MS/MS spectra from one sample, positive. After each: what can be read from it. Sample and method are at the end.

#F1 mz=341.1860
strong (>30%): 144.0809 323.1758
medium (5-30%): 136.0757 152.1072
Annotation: Ion C20H25N2O3+, likely [M+H]+ of C20H24N2O3; structure open.
Chance of each structure for C20H24N2O3 [M+H]+: O=C(O)C1CCCC2CN3CCc4c([nH]c5ccccc45)C3C(O)C21: 0.08; CCC12CCCN3CCc4c(n(c5ccccc45)C(O)(C(=O)O)C1)C32: 0.06; Yohimbic Acid, O=C(O)C1C(O)CCC2CN3CCc4c([nH]c5ccccc45)C3CC21: 0.04; not listed: 0.82
Fragment ions: 136.0757 = C8H10NO+; 144.0809 = C10H10N+; 152.1072 = C9H14NO+; 323.1758 = C20H23N2O2+

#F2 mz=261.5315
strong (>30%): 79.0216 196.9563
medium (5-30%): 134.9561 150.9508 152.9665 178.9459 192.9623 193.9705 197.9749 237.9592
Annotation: Reads as inorganic or metal-containing ion.

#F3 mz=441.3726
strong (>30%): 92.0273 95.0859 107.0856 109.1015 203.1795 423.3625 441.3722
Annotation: Ion formula C30H49O2+; adduct and structure open.
Fragment ions: 95.0859 = C7H11+; 107.0856 = C8H11+; 109.1015 = C8H13+; 203.1795 = C15H23+; 423.3625 = C30H47O+; 441.3722 = C30H49O2+ (precursor)

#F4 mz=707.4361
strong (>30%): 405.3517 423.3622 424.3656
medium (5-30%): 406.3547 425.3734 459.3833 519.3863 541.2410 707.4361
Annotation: Best ion formula, uncertain: C39H63O11+.
Fragment ions: 405.3517 = C30H45+; 423.3622 = C30H47O+; 459.3833 = C30H51O3+; 707.4361 = C39H63O11+ (precursor)

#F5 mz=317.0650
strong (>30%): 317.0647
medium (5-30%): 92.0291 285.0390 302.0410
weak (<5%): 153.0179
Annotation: Ion formula C16H13O7+; adduct and structure open. A better scan would help confirm this.

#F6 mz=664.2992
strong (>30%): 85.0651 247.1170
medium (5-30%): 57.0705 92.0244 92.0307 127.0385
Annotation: Tentatively C=C1C2CCC3C4(C)CC(OC5OC(CO)C(O)C(OS(=O)(=O)O)C5OC(=O)CC(C)C)CC(C(=O)O)C4CCC3(C2)C1O or a related isomer (C30H46O13S, [M+NH4]+).
Chance of each structure for C30H46O13S [M+NH4]+: C=C1C2CCC3C4(C)CC(OC5OC(CO)C(O)C(OS(=O)(=O)O)C5OC(=O)CC(C)C)CC(C(=O)O)C4CCC3(C2)C1O: 0.13; not listed: 0.87
Fragment ions: 57.0705 = C4H9+; 85.0651 = C5H9O+; 127.0385 = C6H7O3+; 247.1170 = C11H19O6+

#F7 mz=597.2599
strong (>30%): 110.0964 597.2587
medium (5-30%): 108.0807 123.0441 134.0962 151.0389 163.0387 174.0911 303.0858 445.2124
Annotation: Small ions: 134.0962 C9H12N+, 123.0441 C7H7O2+, 110.0964 C7H12N+, 108.0807 C7H10N+.

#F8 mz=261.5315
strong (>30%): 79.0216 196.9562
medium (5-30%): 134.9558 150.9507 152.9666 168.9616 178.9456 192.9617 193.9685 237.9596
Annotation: Reads as inorganic or metal-containing ion.

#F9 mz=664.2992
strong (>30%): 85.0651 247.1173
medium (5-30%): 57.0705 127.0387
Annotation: Tentatively C=C1C2CCC3C4(C)CC(OC5OC(CO)C(O)C(OS(=O)(=O)O)C5OC(=O)CC(C)C)CC(C(=O)O)C4CCC3(C2)C1O or a related isomer (C30H46O13S, [M+NH4]+).
Chance of each structure for C30H46O13S [M+NH4]+: C=C1C2CCC3C4(C)CC(OC5OC(CO)C(O)C(OS(=O)(=O)O)C5OC(=O)CC(C)C)CC(C(=O)O)C4CCC3(C2)C1O: 0.13; not listed: 0.87
Fragment ions: 57.0705 = C4H9+; 85.0651 = C5H9O+; 127.0387 = C6H7O3+; 247.1173 = C11H19O6+

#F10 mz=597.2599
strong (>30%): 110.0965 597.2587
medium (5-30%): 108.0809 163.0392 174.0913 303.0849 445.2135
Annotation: Small ions: 110.0965 C7H12N+, 108.0809 C7H10N+.

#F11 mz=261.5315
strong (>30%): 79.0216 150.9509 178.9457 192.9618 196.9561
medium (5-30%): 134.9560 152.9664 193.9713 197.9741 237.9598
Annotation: Reads as inorganic or metal-containing ion.

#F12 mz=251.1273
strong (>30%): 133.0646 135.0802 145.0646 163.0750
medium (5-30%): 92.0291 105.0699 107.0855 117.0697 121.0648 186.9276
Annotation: Ion C14H19O4+, likely [M+H]+ of C14H18O4; structure open.
Chance of each structure: Cc1ccc(C2(CO)CO2)c(OC(=O)C(C)C)c1 as [M+H]+: 0.13; Cc1ccc(C(O)(CO)COC(=O)C(C)C)c(O)c1 as [M+H-H2O]+: 0.03; not listed: 0.84
Fragment ions: 105.0699 = C8H9+; 107.0855 = C8H11+; 117.0697 = C9H9+; 121.0648 = C8H9O+; 133.0646 = C9H9O+; 135.0802 = C9H11O+; 145.0646 = C10H9O+; 163.0750 = C10H11O2+

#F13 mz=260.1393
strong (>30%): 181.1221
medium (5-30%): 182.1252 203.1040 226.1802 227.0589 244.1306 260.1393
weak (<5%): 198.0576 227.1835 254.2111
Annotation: Ranked ion formulas (unconfirmed): C14H18N3O2+, score 0.12.

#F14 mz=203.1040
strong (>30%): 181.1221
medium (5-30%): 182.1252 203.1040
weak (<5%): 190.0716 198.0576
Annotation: Ion formula C11H16NaO2+; adduct and structure open. This ion alone may not settle the call. Some main peaks are unassigned, so the spectrum may be mixed.

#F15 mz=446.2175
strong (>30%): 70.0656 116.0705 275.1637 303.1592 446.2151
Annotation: Best ion formula, uncertain: C24H32NO7+.
Chance of each structure for C24H31NO7 [M+H]+: CCCCc1cc(=O)oc2c3c(cc(OCC(=O)NC(C)C(=O)OC)c12)OC(C)(C)CC3: 0.37; COC(=O)C1CC(c2ccc(C(=O)COC(=O)C3CCCN3C(=O)OC(C)(C)C)cc2)C1: 0.06; not listed: 0.57
Fragment ions: 70.0656 = C4H8N+; 116.0705 = C5H10NO2+; 275.1637 = C17H23O3+; 303.1592 = C18H23O4+; 446.2151 = C24H32NO7+ (precursor)

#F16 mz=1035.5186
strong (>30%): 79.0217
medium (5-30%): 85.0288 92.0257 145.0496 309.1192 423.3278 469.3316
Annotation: Small ions: 145.0496 C6H9O4+, 85.0288 C4H5O2+.

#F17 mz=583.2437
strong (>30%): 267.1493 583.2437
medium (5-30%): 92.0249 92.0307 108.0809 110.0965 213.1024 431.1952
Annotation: Small ions: 110.0965 C7H12N+, 108.0809 C7H10N+.

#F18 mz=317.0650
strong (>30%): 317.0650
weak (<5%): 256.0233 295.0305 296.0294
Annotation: Ion formula C16H13O7+; adduct and structure open. A better scan would help confirm this.

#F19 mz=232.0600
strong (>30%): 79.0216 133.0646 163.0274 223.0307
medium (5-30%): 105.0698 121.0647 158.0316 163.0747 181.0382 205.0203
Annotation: Small ions: 121.0647 C8H9O+, 105.0698 C8H9+.

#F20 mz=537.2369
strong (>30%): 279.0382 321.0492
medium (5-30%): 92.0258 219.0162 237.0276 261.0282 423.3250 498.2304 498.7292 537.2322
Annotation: No annotation.

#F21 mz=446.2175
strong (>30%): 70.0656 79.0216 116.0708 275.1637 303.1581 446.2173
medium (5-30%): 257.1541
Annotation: Ion C24H32NO7+, likely [M+H]+ of C24H31NO7; structure open.
Fragment ions: 70.0656 = C4H8N+; 116.0708 = C5H10NO2+; 257.1541 = C17H21O2+; 275.1637 = C17H23O3+; 303.1581 = C18H23O4+; 446.2173 = C24H32NO7+ (precursor)

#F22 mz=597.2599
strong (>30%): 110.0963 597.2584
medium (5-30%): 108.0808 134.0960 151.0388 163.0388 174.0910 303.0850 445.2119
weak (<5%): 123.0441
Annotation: Ranked ion formulas (unconfirmed): C35H37N2O7+, score 0.17. Small ions: 134.0960 C9H12N+, 123.0441 C7H7O2+, 110.0963 C7H12N+, 108.0808 C7H10N+.

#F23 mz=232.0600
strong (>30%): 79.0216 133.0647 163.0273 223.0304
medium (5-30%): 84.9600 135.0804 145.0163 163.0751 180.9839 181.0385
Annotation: No confident match or formula.

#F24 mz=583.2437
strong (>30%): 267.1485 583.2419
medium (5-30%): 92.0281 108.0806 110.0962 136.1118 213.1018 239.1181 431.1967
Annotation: Ranked ion formulas (unconfirmed): C34H35N2O7+, score 0.50. The first would be C34H34N2O7 as [M+H]+. If C34H35N2O7+: main product ions: 431.1967 C26H27N2O4+, 267.1485 C17H19N2O+, 239.1181 C15H15N2O+, 213.1018 C13H13N2O+, 136.1118 C9H14N+, 110.0962 C7H12N+, 108.0806 C7H10N+.

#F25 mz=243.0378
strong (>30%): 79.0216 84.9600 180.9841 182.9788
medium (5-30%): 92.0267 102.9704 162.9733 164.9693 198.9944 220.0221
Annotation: Reads as inorganic or metal-containing ion.

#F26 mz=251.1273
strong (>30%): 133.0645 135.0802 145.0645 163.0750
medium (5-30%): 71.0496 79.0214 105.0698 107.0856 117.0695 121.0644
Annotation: Ion C14H19O4+, likely [M+H]+ of C14H18O4; structure open.
Chance of each structure: Cc1ccc(C2(CO)CO2)c(OC(=O)C(C)C)c1 as [M+H]+: 0.13; Cc1ccc(C(O)(CO)COC(=O)C(C)C)c(O)c1 as [M+H-H2O]+: 0.03; not listed: 0.84
Fragment ions: 71.0496 = C4H7O+; 105.0698 = C8H9+; 107.0856 = C8H11+; 117.0695 = C9H9+; 121.0644 = C8H9O+; 133.0645 = C9H9O+; 135.0802 = C9H11O+; 145.0645 = C10H9O+; 163.0750 = C10H11O2+

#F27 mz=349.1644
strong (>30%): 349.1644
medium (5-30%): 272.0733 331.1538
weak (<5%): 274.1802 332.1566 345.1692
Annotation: Best ion formula, uncertain: C19H25O6+.

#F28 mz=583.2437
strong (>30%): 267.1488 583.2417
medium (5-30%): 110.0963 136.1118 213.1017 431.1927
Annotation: Ranked ion formulas (unconfirmed): C34H35N2O7+, score 0.42. Small ions: 136.1118 C9H14N+, 110.0963 C7H12N+.

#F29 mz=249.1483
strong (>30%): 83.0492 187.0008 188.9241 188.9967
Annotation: Ion C15H21O3+, likely [M+H]+ of C15H20O3; structure open. Some main peaks are unassigned, so the spectrum may be mixed.

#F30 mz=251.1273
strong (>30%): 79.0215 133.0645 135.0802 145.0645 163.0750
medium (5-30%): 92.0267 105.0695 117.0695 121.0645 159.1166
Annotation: Ion C14H19O4+, likely [M+H]+ of C14H18O4; structure open.
Chance of each structure: Cc1ccc(C2(CO)CO2)c(OC(=O)C(C)C)c1 as [M+H]+: 0.13; Cc1ccc(C(O)(CO)COC(=O)C(C)C)c(O)c1 as [M+H-H2O]+: 0.03; not listed: 0.84
Fragment ions: 105.0695 = C8H9+; 117.0695 = C9H9+; 121.0645 = C8H9O+; 133.0645 = C9H9O+; 135.0802 = C9H11O+; 145.0645 = C10H9O+; 159.1166 = C12H15+; 163.0750 = C10H11O2+
